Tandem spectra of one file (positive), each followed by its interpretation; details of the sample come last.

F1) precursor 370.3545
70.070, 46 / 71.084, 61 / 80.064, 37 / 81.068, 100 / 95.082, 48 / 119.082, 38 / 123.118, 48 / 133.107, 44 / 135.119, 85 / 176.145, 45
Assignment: Ion formula probably C27H45+. What was isolated is the M+1 isotope of that ion. RT = 12.3 min

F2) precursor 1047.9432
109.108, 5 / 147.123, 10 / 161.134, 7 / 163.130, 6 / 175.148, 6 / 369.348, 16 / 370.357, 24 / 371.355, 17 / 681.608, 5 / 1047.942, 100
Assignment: Small ions: 147.123 C5H15N4O+. No confident formula. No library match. RT = 12.3 min

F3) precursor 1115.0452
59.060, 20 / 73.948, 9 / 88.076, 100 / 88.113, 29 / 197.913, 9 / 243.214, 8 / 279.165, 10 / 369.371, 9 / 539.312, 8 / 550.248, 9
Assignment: Small ions: 88.076 C4H10NO+, 59.060 C2H7N2+. No confident formula. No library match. RT = 12.4 min

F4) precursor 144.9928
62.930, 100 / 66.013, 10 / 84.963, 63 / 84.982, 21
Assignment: Reads as inorganic or metal-containing ion. Confidence 0.65. RT = 12.7 min

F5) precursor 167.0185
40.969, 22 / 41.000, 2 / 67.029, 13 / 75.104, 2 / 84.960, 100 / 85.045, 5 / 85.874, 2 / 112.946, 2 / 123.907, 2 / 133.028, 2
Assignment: Reads as inorganic or metal-containing ion. Confidence 0.80. RT = 12.7 min

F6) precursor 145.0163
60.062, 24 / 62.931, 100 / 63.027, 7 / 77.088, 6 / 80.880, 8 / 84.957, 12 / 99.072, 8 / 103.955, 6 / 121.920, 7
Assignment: Ion formula probably C6H6KN2+. Another ion of the same compound would help confirm this. Some main peaks are unassigned, so the spectrum may be mixed. RT = 12.8 min

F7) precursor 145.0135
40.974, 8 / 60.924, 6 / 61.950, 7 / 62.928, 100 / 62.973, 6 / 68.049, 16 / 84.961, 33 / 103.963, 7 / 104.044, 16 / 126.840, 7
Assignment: Reads as inorganic or metal-containing ion. Confidence 0.65. RT = 12.8 min

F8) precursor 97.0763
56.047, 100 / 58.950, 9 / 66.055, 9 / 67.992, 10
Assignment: Ion formula probably C5H9N2+. Some main peaks are unassigned, so the spectrum may be mixed. RT = 13.5 min

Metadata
Preparation in this study: Urine frozen at -80 C; analysed by Q-TOF LC-MS/MS in positive mode; pooled group samples injected at two volumes.
Study design: Urine metabolomics of patients with minimal change disease and focal segmental glomerulosclerosis compared with healthy controls, to understand glomerular disease pathophysiology. These runs are pooled urine samples per group acquired for MS/MS in positive mode.
Method: Q-TOF LC-MS/MS positive mode
Run type: pooled QC
Data set: Metabolomics Workbench ST000329 - GNPS - Minimal change disease and focal segmental sclerosis in urine
